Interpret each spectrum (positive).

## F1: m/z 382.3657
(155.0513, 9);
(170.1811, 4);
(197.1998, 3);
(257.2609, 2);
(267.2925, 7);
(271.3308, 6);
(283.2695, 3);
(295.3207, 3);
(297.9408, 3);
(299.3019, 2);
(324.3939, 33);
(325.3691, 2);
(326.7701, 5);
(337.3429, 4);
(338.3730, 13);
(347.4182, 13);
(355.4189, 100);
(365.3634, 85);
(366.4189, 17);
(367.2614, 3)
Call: Tentative composition C24H48NO2+. Much of the strong signal is not assigned to this ion. It comes off at 2296 s.

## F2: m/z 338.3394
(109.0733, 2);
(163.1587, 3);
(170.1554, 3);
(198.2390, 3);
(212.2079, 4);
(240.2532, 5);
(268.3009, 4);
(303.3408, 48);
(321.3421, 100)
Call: The ion is C22H44NO+. A better scan would help confirm this. It comes off at 2365 s.

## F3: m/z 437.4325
(95.0848, 45) C7H11+;
(97.1005, 68) C7H13+;
(109.1006, 100) C8H13+;
(111.1162, 75) C8H15+;
(121.1006, 5) C9H13+;
(123.1163, 74) C9H15+;
(125.1319, 30) C9H17+;
(127.1111, 17) C8H15O+;
(135.1163, 6) C10H15+;
(137.1319, 50) C10H17+;
(138.1272, 7);
(139.1476, 8) C10H19+;
(149.1319, 19) C11H17+;
(151.1474, 70) C11H19+;
(163.1470, 6) C12H19+;
(165.1631, 25) C12H21+;
(177.1628, 8) C13H21+;
(179.1788, 12) C13H23+;
(191.1787, 19) C14H23+;
(193.1944, 14) C14H25+;
(233.2251, 7) C17H29+;
(381.2899, 10)
Call: Ion C29H57O2+, likely [M+H]+ of C29H56O2; structure open. (p = 0.86). It comes off at 2325 s.

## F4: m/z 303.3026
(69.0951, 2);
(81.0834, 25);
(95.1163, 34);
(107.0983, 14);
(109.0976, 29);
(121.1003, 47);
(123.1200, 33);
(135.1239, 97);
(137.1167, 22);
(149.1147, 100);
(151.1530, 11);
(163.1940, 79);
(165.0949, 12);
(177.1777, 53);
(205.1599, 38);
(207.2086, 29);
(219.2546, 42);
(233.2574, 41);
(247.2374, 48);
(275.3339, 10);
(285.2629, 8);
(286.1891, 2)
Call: Tentative composition C22H39+. A better scan would help confirm this. Much of the strong signal is not assigned to this ion. It comes off at 2336 s.

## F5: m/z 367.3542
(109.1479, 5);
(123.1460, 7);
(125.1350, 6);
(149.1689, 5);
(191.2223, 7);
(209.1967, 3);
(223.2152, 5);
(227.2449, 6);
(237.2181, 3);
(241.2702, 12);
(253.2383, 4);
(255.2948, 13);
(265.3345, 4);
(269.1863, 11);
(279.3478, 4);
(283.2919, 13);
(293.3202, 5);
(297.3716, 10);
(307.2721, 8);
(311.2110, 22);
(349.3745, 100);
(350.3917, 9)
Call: The ion is C24H47O2+. A better scan would help confirm this. Much of the strong signal is not assigned to this ion. It comes off at 2353 s.

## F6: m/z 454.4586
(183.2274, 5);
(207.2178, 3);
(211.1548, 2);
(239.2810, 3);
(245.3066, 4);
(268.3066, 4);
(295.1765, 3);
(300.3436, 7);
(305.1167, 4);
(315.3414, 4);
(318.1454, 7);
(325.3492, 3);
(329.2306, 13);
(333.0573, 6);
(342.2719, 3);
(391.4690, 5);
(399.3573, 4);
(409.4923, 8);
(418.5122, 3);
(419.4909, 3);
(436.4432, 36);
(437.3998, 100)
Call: Tentative composition C29H60NO2+. Much of the strong signal is not assigned to this ion. It comes off at 2394 s.

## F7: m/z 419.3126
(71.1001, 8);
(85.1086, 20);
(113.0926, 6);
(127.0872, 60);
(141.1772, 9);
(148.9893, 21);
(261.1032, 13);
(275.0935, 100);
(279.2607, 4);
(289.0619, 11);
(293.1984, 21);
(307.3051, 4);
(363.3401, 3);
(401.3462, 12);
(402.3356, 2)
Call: The ion is C26H43O4+. A better scan would help confirm this. Much of the strong signal is not assigned to this ion. It comes off at 2367 s.

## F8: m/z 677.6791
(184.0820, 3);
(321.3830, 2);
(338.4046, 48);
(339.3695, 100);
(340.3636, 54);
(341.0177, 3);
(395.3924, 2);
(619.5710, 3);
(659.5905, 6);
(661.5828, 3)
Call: Tentative composition C44H87N2O2+. The selected precursor is its M+2 isotope peak. It comes off at 2331 s.

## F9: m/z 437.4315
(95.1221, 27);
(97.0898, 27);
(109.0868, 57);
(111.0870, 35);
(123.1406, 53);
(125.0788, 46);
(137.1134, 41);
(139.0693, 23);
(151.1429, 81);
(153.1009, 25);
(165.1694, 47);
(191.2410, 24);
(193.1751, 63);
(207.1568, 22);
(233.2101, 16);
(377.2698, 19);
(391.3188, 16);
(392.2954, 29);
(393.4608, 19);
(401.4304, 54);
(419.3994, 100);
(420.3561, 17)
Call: The ion is C29H57O2+. A better scan would help confirm this. Much of the strong signal is not assigned to this ion. It comes off at 2263 s.

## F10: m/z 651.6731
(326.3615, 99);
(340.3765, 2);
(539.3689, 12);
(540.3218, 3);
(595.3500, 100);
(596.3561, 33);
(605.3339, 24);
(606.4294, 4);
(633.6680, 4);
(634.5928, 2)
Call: The ion is C42H87N2O2+. A better scan would help confirm this. Much of the strong signal is not assigned to this ion. It comes off at 2401 s.

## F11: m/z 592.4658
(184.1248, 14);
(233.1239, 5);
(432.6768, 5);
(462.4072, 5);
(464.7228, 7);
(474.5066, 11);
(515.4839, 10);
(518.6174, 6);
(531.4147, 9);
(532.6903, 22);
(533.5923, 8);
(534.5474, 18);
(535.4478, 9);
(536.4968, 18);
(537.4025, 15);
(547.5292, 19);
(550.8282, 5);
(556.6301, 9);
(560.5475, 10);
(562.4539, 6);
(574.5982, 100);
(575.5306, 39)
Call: The ion is C32H67NO6P+. A better scan would help confirm this. It comes off at 2377 s.

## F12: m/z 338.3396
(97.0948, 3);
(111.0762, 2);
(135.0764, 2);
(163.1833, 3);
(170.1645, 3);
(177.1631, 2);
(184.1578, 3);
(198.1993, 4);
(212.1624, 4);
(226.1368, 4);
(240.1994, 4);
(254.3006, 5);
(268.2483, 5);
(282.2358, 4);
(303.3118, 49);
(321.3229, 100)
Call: Tentative composition C22H44NO+. A better scan would help confirm this. Much of the strong signal is not assigned to this ion. It comes off at 2304 s.

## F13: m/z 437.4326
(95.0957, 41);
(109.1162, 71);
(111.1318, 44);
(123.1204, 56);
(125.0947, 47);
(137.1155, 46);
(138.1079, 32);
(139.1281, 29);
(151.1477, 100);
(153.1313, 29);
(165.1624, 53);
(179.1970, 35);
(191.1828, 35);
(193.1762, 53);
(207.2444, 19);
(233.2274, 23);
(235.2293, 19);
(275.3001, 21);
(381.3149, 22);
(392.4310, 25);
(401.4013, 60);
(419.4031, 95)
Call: Tentative composition C29H57O2+. A better scan would help confirm this. Much of the strong signal is not assigned to this ion. It comes off at 2389 s.

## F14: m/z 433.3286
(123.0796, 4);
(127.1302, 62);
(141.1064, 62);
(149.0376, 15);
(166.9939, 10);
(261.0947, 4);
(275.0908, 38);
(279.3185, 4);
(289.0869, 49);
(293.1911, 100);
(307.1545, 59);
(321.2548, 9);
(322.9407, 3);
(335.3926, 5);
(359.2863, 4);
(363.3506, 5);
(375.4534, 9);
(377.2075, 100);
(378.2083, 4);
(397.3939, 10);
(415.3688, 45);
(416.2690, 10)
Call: Tentative composition C27H45O4+. A better scan would help confirm this. Much of the strong signal is not assigned to this ion. It comes off at 2329 s.

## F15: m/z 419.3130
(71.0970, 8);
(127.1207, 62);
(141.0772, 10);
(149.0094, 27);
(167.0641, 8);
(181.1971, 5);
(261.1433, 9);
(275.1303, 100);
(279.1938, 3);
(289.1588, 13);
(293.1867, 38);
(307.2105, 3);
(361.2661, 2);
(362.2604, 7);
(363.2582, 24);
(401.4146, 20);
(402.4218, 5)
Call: Tentative composition C26H43O4+. A better scan would help confirm this. Much of the strong signal is not assigned to this ion. It comes off at 2308 s.

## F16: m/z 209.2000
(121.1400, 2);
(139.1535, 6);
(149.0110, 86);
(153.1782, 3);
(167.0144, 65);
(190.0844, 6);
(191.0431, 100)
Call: The ion is C13H25N2+. A better scan would help confirm this. Much of the strong signal is not assigned to this ion. It comes off at 2398 s.

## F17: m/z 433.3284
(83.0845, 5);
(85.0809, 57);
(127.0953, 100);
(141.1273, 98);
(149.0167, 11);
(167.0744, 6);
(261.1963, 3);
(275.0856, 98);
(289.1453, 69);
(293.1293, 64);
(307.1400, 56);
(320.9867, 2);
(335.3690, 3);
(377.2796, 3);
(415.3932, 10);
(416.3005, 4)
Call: Tentative composition C27H45O4+. A better scan would help confirm this. Much of the strong signal is not assigned to this ion. It comes off at 2388 s.

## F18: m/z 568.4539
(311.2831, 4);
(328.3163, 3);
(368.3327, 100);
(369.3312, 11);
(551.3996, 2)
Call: The ion is C33H62NO6+. A better scan would help confirm this. Much of the strong signal is not assigned to this ion. It comes off at 2393 s.

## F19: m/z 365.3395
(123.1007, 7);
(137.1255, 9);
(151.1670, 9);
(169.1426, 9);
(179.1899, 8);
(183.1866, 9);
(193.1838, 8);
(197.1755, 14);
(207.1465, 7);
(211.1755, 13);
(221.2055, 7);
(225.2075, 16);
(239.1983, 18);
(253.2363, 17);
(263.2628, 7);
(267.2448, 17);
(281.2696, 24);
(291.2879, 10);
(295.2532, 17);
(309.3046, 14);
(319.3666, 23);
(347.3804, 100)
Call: The ion is C24H45O2+. A better scan would help confirm this. Much of the strong signal is not assigned to this ion. It comes off at 2290 s.

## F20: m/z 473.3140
(305.1278, 2);
(361.1906, 44) C21H30O3P+;
(417.2533, 69) C25H38O3P+ loss of C4H8;
(473.3149, 100) C29H46O3P+ precursor
Call: Ion C29H46O3P+, likely [M+H]+ of C29H45O3P; structure open. Class: Benzene and substituted derivatives. (p = 0.70). It comes off at 2338 s.
Ranked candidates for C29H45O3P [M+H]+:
  CC(C)(C)c1ccc(OP(C)(=O)Oc2ccc(C(C)(C)C)cc2C(C)(C)C)c(C(C)(C)C)c1, p=0.30
  bis(2,4-ditert-butylphenyl) methyl phosphite, COP(Oc1ccc(C(C)(C)C)cc1C(C)(C)C)Oc1ccc(C(C)(C)C)cc1C(C)(C)C, p=0.11
  Cc1cc(C(C)(C)C)c(OP(O)Oc2ccc(C(C)(C)C)cc2C(C)(C)C)c(C(C)(C)C)c1, p=0.04
  Cc1cc(C(C)(C)C)cc(C(C)(C)C)c1OP(O)Oc1ccc(C(C)(C)C)cc1C(C)(C)C, p=0.03
  not listed, p=0.52

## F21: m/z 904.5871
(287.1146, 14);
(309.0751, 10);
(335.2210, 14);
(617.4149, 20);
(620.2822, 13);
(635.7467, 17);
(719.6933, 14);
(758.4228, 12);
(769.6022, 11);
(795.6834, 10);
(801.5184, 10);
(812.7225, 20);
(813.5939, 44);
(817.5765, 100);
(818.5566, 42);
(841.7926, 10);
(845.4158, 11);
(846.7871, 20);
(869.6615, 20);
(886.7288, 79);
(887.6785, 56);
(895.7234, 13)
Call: Tentative composition C47H87NO13P+. It comes off at 2405 s.

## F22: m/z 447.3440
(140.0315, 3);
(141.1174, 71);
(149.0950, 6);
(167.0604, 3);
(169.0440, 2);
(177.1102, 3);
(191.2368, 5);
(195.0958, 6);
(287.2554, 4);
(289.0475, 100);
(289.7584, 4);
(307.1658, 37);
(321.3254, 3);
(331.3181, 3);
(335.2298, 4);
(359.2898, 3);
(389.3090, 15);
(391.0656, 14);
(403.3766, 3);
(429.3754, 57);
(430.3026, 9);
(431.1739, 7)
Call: Tentative composition C28H47O4+. Much of the strong signal is not assigned to this ion. It comes off at 2303 s.

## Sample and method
Source: Homo sapiens
Instrument: LTQ Orbitrap Velos
Study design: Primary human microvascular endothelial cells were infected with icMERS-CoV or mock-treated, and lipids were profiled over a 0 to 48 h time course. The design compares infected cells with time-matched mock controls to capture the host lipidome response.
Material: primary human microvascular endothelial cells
Time: 12 h
Method: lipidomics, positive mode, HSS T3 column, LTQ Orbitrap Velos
Extract: MPLEx chloroform phase (lipids)
Treatment: icMERS-CoV infection
Dataset: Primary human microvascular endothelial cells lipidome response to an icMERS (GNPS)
Keywords: omics, lipidomics, MERS-CoV
